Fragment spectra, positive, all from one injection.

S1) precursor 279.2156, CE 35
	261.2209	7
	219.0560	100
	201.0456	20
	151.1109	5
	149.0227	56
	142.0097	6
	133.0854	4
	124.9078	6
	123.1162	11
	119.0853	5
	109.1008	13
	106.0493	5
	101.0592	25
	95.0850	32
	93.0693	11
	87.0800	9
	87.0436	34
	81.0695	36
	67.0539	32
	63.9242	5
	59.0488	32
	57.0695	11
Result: Ion formula probably C14H31O5+. This spectrum alone may not be enough to confirm it. Confidence 0.69. The spectrum may be mixed. Elutes at 1.9 min.
Fragment ions: 57.0695 C4H9+; 59.0488 C3H7O+; 67.0539 C5H7+; 81.0695 C6H9+; 87.0436 C4H7O2+; 87.0800 C5H11O+; 93.0693 C7H9+; 95.0850 C7H11+; 101.0592 C5H9O2+; 109.1008 C8H13+; 119.0853 C9H11+; 123.1162 C9H15+; 133.0854 C6H13O3+; 151.1109 C10H15O+

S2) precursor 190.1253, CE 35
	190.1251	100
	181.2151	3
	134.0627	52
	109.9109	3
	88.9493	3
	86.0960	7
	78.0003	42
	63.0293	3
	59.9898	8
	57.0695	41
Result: Ion C9H20NOS+, likely [M+H]+ of C9H19NOS; structure open. Confidence 0.85. Elutes at 1.9 min.
Fragment ions: 57.0695 C4H9+; 59.9898 CH2NS+; 78.0003 CH4NOS+; 86.0960 C5H12N+; 134.0627 C5H12NOS+ (C4H8 lost); 190.1251 C9H20NOS+ (precursor)

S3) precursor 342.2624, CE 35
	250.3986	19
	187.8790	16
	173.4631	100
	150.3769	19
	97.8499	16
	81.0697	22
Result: Composition C19H36NO4+; not identified further. A better scan would help confirm this. Some main peaks are unassigned, so the spectrum may be mixed. Elutes at 1.8 min.

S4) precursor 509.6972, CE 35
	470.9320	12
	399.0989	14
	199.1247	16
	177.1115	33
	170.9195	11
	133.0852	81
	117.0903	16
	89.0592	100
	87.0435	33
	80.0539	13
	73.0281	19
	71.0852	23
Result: Unassigned. Elutes at 2.0 min.

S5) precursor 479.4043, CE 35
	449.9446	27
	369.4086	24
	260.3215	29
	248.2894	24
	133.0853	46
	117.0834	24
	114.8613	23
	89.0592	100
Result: No annotation. Elutes at 1.8 min.

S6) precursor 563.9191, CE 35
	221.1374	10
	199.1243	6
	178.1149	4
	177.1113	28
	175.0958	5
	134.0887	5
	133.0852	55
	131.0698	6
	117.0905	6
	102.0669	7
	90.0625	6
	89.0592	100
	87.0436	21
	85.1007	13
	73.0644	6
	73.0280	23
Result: Not annotated. Elutes at 1.9 min.

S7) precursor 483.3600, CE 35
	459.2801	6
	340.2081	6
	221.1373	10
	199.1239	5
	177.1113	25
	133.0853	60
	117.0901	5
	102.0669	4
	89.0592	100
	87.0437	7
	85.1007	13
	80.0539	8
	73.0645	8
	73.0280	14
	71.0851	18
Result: No confident match or formula. The spectrum may be mixed. Elutes at 1.9 min.

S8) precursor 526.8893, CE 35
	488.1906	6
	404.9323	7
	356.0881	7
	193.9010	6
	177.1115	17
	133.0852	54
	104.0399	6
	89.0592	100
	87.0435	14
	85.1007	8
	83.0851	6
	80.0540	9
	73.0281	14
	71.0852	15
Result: Unassigned. The spectrum may be mixed. Elutes at 1.9 min.

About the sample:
Sample origin: Homo sapiens
Instrument: Obitrap ID-X Tribrid
Sample: method: HILIC, positive ESI, metabolomics; material: tibial bone; decomposition stage: Fresh; time: 2-10 days (fresh, pre-placement); clinical group: deceased body donor
Project: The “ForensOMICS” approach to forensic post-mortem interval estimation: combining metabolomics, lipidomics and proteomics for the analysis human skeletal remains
